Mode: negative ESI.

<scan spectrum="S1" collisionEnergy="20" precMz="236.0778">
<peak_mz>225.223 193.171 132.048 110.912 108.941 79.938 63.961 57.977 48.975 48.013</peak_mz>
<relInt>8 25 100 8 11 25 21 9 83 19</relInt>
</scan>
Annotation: Candidate ion formulas, none certain: C9H18NO2S2-, score 0.39. RT = 8.3 min

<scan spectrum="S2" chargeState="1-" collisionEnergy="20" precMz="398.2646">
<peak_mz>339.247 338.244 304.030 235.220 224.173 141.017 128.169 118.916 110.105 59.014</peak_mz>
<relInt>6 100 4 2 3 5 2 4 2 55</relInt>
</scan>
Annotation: Losses from the precursor: C2H4O2 to 338.244. Low-mass fragments fit 59.014 C2H3O2-. Candidate ion formulas, none certain: C20H36N3O5-, score 0.30. RT = 8.2 min

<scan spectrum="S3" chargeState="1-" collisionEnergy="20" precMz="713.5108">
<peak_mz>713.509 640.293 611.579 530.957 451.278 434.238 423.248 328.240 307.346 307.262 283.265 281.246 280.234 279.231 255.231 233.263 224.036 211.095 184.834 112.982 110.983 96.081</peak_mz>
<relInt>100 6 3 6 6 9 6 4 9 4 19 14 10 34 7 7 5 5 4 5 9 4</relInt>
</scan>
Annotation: Likely formula C40H75O8P ([M-H]-, ion C40H74O8P-). RT = 8.5 min

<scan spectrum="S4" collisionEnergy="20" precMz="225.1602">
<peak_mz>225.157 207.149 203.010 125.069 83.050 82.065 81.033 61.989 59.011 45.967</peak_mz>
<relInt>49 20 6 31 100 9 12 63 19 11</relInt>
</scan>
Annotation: Best ion formula, uncertain: C12H21N2O2-. RT = 8.3 min

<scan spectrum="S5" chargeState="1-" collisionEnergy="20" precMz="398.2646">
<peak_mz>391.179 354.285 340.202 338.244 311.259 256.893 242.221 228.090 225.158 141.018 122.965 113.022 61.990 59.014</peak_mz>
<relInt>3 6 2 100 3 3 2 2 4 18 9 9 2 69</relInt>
<assignment>"" "" "" "C18H32N3O3- (loss of C2H4O2)" "" "" "" "" "" "C4H3N3O3-•" "" "" "" "C2H3O2-"</assignment>
</scan>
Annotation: Best ion formula, uncertain: C20H36N3O5-. This scan alone may not settle the call. RT = 8.3 min

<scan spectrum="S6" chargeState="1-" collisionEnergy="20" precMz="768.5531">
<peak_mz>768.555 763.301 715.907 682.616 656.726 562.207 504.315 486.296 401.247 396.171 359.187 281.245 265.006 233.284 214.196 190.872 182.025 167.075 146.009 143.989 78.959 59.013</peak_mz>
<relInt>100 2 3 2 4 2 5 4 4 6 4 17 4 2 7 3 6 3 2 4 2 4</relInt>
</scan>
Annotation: Best ion formula, uncertain: C43H79NO8P-. RT = 8.4 min

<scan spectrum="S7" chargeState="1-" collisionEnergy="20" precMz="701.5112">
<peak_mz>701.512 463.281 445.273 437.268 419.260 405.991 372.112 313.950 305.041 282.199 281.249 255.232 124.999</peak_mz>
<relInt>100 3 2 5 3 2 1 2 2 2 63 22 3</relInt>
<assignment>"C39H74O8P- (precursor)" "C23H44O7P-" "" "C21H42O7P-" "" "" "" "" "" "" "C18H33O2-" "C16H31O2-" ""</assignment>
</scan>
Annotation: [M-H]- of C39H75O8P; a weak lead is CCCCCC=CCCCCCCCCCCC(=O)OC(COC(=O)CCCCCCCCCCCCCCC)COP(=O)(O)OCC or something close to it. Class: Glycerophospholipids. RT = 8.4 min.
Candidates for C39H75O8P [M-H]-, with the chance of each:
  0.29 CCCCCC=CCCCCCCCCCCC(=O)OC(COC(=O)CCCCCCCCCCCCCCC)COP(=O)(O)OCC
  0.17 CCCCCCCCC=CCCCCCCCC(=O)OCC(COP(=O)(O)OCC)OC(=O)CCCCCCCCCCCCCCC
  0.54 none of these

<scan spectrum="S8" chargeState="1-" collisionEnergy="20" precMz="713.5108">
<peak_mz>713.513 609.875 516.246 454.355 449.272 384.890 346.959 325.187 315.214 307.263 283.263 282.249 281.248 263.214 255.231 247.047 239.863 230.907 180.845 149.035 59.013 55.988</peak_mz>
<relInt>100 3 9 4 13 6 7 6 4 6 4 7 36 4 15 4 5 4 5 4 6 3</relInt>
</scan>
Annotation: Likely formula C40H75O8P ([M-H]-, ion C40H74O8P-). RT = 8.3 min

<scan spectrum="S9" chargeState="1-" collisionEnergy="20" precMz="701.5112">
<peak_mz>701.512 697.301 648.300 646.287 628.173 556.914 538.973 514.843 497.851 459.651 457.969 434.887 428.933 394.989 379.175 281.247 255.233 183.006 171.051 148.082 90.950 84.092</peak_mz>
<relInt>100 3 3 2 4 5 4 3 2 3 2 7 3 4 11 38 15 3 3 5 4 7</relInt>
<assignment>"C39H74O8P- (precursor)" "" "" "" "" "" "" "" "" "" "" "" "" "" "" "C18H33O2-" "C16H31O2-" "C4H8O6P-" "" "" "" ""</assignment>
</scan>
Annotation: [M-H]- of C39H75O8P; a weak lead is CCCCCCCCC=CCCCCCCCC(=O)OCC(COP(=O)(O)OCC)OC(=O)CCCCCCCCCCCCCCC or something close to it. Class: Glycerophospholipids. RT = 8.5 min.
Candidates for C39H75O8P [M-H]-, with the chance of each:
  0.18 CCCCCC=CCCCCCCCCCCC(=O)OC(COC(=O)CCCCCCCCCCCCCCC)COP(=O)(O)OCC
  0.17 1-palmitoyl-2-oleoyl-glycero-3-phosphoethanol, CCCCCCCCC=CCCCCCCCC(=O)OC(COC(=O)CCCCCCCCCCCCCCC)COP(=O)(O)OCC
  0.16 CCCCCCCCC=CCCCCCCCC(=O)OCC(COP(=O)(O)OCC)OC(=O)CCCCCCCCCCCCCCC
  0.03 CCCCCCCCC=CCCCCCCCC(=O)OC(COC(=O)CCCCCCCCCCCCCCC)COP(=O)(O)CCO
  0.46 none of these

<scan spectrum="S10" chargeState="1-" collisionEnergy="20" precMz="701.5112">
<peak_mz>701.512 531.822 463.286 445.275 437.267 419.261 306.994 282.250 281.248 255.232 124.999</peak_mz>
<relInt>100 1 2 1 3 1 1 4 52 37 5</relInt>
<assignment>"C39H74O8P- (precursor)" "" "" "" "C21H42O7P-" "" "" "" "C18H33O2-" "C16H31O2-" ""</assignment>
</scan>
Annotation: Composition C39H74O8P-; not identified further. This scan alone may not settle the call. RT = 8.3 min

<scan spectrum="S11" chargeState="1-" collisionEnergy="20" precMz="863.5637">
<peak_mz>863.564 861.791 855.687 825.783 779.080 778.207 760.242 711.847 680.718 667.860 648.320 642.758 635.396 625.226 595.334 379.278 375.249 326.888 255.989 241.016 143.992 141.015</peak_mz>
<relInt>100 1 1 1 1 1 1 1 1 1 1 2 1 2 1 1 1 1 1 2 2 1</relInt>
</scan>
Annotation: Best ion formula, uncertain: C45H84O13P-. RT = 8.6 min

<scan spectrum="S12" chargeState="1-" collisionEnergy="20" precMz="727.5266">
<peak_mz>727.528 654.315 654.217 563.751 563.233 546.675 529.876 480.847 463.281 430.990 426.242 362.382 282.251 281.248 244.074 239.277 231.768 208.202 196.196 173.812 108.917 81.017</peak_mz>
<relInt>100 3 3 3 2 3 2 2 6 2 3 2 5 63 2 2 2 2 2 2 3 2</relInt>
<assignment>"C41H76O8P- (precursor)" "" "" "" "" "" "" "" "C23H44O7P-" "" "" "" "" "C18H33O2-" "" "" "" "" "" "" "" ""</assignment>
</scan>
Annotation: [M-H]- of C41H77O8P; a weak lead is CCCCCCCCC=CCCCCCCCC(=O)OCC(COP(=O)(O)OCC)OC(=O)CCCCCCCC=CCCCCCCCC or something close to it. Class: Glycerophospholipids. RT = 8.5 min.
Candidates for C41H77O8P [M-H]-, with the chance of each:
  0.21 CCCCCCCCC=CCCCCCCCC(=O)OCC(COP(=O)(O)OCC)OC(=O)CCCCCCCC=CCCCCCCCC
  0.05 CCCCCCCCC=CCCCCCCCC(=O)OCC(COP(=O)(O)OC)OC(=O)CCCCCCCC=CCCCCCCCCC
  0.74 none of these

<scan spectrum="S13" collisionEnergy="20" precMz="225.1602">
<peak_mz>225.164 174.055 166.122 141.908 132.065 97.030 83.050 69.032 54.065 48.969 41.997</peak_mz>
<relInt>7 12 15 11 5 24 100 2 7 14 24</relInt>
<assignment>"" "" "" "" "" "" "C5H7O-" "" "" "" "CNO-"</assignment>
</scan>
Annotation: Best ion formula, uncertain: C12H21N2O2-. RT = 8.4 min.
Candidates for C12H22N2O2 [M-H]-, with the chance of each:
  0.20 1,8-diazacyclotetradeca-7,14-diene-7,14-diol, OC1=NCCCCCC(O)=NCCCCC1
  0.80 none of these

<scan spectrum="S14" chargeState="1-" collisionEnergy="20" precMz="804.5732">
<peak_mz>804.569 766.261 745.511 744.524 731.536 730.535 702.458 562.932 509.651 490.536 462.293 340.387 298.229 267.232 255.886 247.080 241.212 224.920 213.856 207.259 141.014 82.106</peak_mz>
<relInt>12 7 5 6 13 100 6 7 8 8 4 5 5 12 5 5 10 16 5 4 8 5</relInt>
<assignment>"C43H83NO10P- (precursor)" "" "" "" "" "C40H77NO8P- (loss of C3H6O2)" "" "" "" "C34H68N-" "" "" "" "C17H31O2-" "" "" "" "" "" "" "" ""</assignment>
</scan>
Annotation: Probably PC 33:1, C41H80NO8P, as [M+CH3COO]-. RT = 8.5 min

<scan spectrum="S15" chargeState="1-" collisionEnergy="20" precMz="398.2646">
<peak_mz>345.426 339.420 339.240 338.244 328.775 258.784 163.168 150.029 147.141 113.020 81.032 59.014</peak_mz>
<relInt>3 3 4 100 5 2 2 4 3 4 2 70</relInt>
<assignment>"" "" "" "C18H32N3O3- (loss of C2H4O2)" "" "" "" "" "" "" "" "C2H3O2-"</assignment>
</scan>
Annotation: Best ion formula, uncertain: C20H36N3O5-. RT = 8.5 min

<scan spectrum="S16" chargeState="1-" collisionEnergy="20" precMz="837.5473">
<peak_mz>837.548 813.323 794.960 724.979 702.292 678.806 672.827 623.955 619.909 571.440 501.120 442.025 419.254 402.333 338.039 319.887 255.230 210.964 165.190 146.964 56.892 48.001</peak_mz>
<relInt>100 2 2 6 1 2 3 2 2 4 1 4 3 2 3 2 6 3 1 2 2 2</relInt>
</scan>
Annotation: Best ion formula, uncertain: C43H82O13P-. This scan alone may not settle the call. RT = 8.4 min

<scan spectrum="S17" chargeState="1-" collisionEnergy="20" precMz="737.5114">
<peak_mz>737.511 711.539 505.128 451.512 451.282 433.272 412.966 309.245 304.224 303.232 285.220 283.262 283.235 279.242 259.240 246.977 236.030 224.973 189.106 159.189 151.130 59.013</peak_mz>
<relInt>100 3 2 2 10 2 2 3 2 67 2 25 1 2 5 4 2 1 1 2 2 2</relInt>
<assignment>"C42H74O8P- (precursor)" "" "" "" "C22H44O7P-" "" "" "" "" "C20H31O2-" "" "" "" "" "" "" "" "" "" "" "" ""</assignment>
</scan>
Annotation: Probably PA 39:4, C42H75O8P, as [M-H]-. This scan alone may not settle the call. RT = 8.3 min

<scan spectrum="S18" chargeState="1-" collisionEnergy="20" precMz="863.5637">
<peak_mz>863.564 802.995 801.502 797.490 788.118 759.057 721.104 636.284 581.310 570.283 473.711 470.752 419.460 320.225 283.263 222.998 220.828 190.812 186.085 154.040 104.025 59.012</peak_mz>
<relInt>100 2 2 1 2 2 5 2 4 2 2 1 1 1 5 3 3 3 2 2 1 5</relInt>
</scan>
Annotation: Best ion formula, uncertain: C45H84O13P-. RT = 8.5 min

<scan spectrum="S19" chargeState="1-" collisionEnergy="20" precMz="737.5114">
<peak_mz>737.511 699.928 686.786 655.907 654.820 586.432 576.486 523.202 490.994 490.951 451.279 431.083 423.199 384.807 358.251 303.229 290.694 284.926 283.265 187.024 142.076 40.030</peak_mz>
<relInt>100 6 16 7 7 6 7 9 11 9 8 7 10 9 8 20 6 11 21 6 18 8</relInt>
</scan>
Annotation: Best ion formula, uncertain: C42H74O8P-. RT = 8.4 min

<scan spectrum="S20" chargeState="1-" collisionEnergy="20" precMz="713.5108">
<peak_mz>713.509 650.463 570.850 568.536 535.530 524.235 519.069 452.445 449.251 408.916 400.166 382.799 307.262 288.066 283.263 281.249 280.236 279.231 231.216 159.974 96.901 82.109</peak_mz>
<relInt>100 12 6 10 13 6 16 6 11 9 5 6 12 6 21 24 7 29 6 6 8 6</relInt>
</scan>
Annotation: Best ion formula, uncertain: C40H74O8P-. RT = 8.5 min

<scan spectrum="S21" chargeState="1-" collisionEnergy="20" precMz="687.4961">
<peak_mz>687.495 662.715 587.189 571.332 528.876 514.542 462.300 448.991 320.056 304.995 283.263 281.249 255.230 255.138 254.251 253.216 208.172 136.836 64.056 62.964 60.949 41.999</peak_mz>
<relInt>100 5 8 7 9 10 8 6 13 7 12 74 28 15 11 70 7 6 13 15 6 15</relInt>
<assignment>"C38H72O8P- (precursor)" "" "" "" "" "" "" "" "" "" "C18H35O2-" "C18H33O2-" "" "C17H19O2-" "" "C16H29O2-" "" "" "" "" "" ""</assignment>
</scan>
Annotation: [M-H]- of C38H73O8P; a weak lead is CCCCCCCCC=CCCCCCCCC(=O)OC(COC(=O)CCCCCCCCCCCCCCC)COP(=O)(O)OC or something close to it. Class: Glycerophospholipids. RT = 8.3 min.
Candidates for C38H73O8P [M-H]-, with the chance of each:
  0.18 CCCCCCC=CCCCCCCCCCC(=O)OC(COC(=O)CCCCCCCCCCCCCCC)COP(=O)(O)OC
  0.11 CCCCCCC=CCCCCCCCC(=O)OC(COC(=O)CCCCCCCCCCCCCCC)COP(=O)(O)OCCC
  0.11 CCCCCCC=CCCCCCCCC(=O)OC(COC(=O)CCCCCCCCCCCCCCCCC)COP(=O)(O)OC
  0.10 CCCCCCCCC=CCCCCCCCC(=O)OC(COC(=O)CCCCCCCCCCCCCCC)COP(=O)(O)OC
  0.04 CCCCCCC=CCCCCCCCC(=O)OC(COC(=O)CCCCCCCCCCCCCCCC)COP(=O)(O)OCC
  0.46 none of these

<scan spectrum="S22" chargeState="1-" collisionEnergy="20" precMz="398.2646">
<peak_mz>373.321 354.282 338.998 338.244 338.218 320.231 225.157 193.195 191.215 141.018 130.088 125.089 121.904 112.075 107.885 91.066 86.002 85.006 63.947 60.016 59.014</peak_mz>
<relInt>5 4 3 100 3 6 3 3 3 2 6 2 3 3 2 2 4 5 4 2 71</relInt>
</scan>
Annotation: Losses from the precursor: C2H4O2 to 338.244. Low-mass fragments fit 130.088 C6H12NO2-, 59.014 C2H3O2-. Candidate ion formulas, none certain: C20H36N3O5-, score 0.36. RT = 8.4 min

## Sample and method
Species named by the depositors: Mesocricetus auratus
Mass spectrometer: Agilent 6545 QTOF
Study design: Untargeted lipidomics of Syrian hamster brain across hibernation stages: torpor, arousal and euthermic control. The study uses iterative MS/MS to annotate brain lipids and re-identify a methylated lysophosphatidic acid that increases in torpor.
Sample: chromatography: Reversed phase; Agilent InfinityLab Poroshell 120 EC-C18 (100 x 3mm,2.7um); material: Brain
Dataset: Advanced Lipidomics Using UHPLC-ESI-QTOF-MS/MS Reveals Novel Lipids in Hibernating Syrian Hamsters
